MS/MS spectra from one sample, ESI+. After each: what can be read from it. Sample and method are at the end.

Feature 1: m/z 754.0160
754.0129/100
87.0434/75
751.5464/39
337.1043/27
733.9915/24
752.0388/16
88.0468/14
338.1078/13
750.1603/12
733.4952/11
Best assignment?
Fragments with one fitting formula: 87.0434 C4H7O2+. Observed at 8.8 min.

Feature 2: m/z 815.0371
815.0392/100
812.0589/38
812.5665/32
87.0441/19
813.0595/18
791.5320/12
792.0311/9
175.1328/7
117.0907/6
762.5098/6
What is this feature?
Fragments with one fitting formula: 87.0441 C4H7O2+. Observed at 9.0 min.

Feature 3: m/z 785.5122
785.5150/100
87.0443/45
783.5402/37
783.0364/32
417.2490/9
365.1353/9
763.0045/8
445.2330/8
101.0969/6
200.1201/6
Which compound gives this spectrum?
Fragments with one fitting formula: 87.0443 C4H7O2+. Observed at 8.8 min.

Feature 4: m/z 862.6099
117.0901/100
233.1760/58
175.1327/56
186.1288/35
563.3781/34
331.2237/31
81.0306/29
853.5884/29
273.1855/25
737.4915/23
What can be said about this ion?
Unassigned. Observed at 9.1 min.

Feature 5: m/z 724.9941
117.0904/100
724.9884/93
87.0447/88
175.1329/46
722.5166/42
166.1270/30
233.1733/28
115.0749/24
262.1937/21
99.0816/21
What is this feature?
Fragments with one fitting formula: 87.0447 C4H7O2+. Observed at 8.6 min.

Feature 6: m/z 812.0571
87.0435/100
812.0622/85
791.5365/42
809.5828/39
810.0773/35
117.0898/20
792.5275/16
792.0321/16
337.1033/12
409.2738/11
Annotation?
Fragments with one fitting formula: 87.0435 C4H7O2+. Observed at 9.0 min.

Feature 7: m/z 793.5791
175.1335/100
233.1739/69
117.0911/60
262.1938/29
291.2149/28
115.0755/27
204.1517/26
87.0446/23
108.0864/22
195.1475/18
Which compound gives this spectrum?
Fragments with one fitting formula: 117.0911 C6H13O2+, 115.0755 C6H11O2+, 87.0446 C4H7O2+. Observed at 8.7 min.

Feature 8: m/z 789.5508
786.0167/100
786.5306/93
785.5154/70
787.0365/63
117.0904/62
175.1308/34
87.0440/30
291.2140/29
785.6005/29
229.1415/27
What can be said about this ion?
Fragments with one fitting formula: 87.0440 C4H7O2+. Observed at 8.8 min.

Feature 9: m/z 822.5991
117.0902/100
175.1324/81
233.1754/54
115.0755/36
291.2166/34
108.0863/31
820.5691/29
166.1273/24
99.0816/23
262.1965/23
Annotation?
Fragments with one fitting formula: 115.0755 C6H11O2+. Observed at 8.9 min.

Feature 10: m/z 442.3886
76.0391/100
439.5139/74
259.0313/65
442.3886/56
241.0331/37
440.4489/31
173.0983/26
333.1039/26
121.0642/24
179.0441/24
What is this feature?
Ion formula C26H52NO4+; adduct and structure open. Much of the strong signal is not assigned to this ion. Observed at 8.6 min.

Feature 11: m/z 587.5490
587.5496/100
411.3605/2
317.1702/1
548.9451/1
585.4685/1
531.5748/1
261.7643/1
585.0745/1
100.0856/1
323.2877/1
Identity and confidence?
Ion formula C36H72N2NaO2+; adduct and structure open. Another ion of the same compound would help confirm this. Observed at 9.0 min.

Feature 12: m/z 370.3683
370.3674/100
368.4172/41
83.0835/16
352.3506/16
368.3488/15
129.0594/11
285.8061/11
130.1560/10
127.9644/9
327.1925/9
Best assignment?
Best ion formula, uncertain: C23H48NO2+. Observed at 8.7 min.

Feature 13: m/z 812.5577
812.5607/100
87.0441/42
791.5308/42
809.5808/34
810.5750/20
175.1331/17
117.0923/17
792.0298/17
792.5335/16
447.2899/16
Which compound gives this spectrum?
Fragments with one fitting formula: 87.0441 C4H7O2+. Observed at 9.0 min.

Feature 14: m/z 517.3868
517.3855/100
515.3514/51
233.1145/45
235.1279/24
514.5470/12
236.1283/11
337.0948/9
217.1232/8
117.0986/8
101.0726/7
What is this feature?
Ion formula C30H54NaO5+; adduct and structure open. A better scan would help confirm this. Observed at 8.8 min.

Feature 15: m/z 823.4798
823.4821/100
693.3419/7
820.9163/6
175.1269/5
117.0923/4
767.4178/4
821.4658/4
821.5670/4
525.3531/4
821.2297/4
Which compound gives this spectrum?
Best ion formula, uncertain: C42H72NaO14+. A better scan would help confirm this. Observed at 8.7 min.

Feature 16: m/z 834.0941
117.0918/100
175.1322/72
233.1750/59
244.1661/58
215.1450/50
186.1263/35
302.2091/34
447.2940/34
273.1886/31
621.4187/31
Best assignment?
Unassigned. Observed at 8.9 min.

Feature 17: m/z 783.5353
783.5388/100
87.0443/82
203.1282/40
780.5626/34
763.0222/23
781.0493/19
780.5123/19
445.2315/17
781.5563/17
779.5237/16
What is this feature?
Fragments with one fitting formula: 87.0443 C4H7O2+. Observed at 8.9 min.

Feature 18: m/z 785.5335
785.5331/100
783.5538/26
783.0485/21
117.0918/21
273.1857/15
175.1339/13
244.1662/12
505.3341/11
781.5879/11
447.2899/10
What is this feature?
Fragments with one fitting formula: 117.0918 C6H13O2+. Observed at 8.6 min.

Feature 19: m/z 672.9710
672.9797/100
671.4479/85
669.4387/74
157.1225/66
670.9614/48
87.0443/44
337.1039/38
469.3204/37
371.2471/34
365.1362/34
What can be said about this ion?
Fragments with one fitting formula: 157.1225 C9H17O2+, 87.0443 C4H7O2+. Observed at 8.8 min.

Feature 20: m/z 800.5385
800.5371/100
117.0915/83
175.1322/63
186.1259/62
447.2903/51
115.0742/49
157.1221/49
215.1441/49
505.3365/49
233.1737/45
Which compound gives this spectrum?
Best ion formula, uncertain: C43H79NO10P+. A better scan would help confirm this. Estimated probability 0.70. Observed at 8.8 min.
Peak assignments: 800.5371 C43H79NO10P+ precursor; 447.2903 C26H42NO3P+•; 233.1737 C12H25O4+; 175.1322 C9H19O3+; 157.1221 C9H17O2+; 117.0915 C6H13O2+; 115.0742 C6H11O2+

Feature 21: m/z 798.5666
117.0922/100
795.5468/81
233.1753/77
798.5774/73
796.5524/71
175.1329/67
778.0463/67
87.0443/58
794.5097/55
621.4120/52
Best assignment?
Fragments with one fitting formula: 87.0443 C4H7O2+. Observed at 8.8 min.

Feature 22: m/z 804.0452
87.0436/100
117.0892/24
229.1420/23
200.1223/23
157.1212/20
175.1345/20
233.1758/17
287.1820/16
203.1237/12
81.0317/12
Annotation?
Fragments with one fitting formula: 87.0436 C4H7O2+. Observed at 9.1 min.

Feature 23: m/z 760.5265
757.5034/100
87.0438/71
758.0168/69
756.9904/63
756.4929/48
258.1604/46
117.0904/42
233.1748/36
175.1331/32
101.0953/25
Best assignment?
Fragments with one fitting formula: 87.0438 C4H7O2+. Observed at 8.7 min.

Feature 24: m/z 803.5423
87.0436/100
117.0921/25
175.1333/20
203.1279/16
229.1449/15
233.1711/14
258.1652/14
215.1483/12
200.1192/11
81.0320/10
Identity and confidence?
Best ion formula, uncertain: C48H76NaO8+. A better scan would help confirm this. Estimated probability 0.75. Observed at 9.0 min.
Peak assignments: 203.1279 C10H19O4+; 200.1192 C14H16O+•; 175.1333 C9H19O3+; 87.0436 C4H7O2+; 81.0320 C3H6NaO+

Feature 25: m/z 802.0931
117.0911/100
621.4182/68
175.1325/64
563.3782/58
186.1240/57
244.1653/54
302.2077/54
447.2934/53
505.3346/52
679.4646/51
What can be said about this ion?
Fragments with one fitting formula: 117.0911 C6H13O2+. Observed at 8.8 min.

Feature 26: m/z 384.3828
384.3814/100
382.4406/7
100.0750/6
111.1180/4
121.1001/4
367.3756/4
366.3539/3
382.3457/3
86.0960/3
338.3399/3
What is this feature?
Best ion formula, uncertain: C24H50NO2+. Observed at 8.9 min.

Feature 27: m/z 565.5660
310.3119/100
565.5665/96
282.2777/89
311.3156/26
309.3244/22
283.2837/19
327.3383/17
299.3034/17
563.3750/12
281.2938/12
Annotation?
Ion formula C36H73N2O2+; adduct and structure open. A better scan would help confirm this. Observed at 8.9 min.

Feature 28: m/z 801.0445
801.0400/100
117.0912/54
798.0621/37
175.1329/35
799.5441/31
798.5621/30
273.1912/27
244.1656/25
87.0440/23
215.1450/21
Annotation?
Fragments with one fitting formula: 117.0912 C6H13O2+, 87.0440 C4H7O2+. Observed at 8.8 min.

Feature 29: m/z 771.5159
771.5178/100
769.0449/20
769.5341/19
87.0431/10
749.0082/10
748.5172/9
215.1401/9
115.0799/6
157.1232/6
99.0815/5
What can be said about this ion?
Fragments with one fitting formula: 87.0431 C4H7O2+. Observed at 8.7 min.

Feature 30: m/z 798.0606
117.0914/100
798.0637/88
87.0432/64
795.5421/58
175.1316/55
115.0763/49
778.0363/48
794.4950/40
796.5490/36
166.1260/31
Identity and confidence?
Fragments with one fitting formula: 117.0914 C6H13O2+, 87.0432 C4H7O2+. Observed at 8.8 min.

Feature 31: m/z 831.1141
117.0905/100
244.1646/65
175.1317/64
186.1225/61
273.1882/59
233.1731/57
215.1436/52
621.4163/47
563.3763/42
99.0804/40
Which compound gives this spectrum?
Fragments with one fitting formula: 99.0804 C6H11O+. Observed at 8.9 min.

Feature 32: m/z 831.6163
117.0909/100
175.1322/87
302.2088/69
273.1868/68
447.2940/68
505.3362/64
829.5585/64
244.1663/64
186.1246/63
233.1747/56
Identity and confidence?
No confident match or formula. Observed at 9.0 min.

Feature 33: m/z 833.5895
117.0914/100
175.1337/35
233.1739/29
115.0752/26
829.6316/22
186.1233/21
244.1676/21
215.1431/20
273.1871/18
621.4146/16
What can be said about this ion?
Fragments with one fitting formula: 117.0914 C6H13O2+. Observed at 8.9 min.

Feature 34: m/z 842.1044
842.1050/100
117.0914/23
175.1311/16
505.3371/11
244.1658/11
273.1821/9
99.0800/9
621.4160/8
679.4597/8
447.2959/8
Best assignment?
Fragments with one fitting formula: 117.0914 C6H13O2+. Observed at 8.9 min.

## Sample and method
Species: Homo sapiens
Instrument: maXis
Material: feces
Title: Danone fermentation study
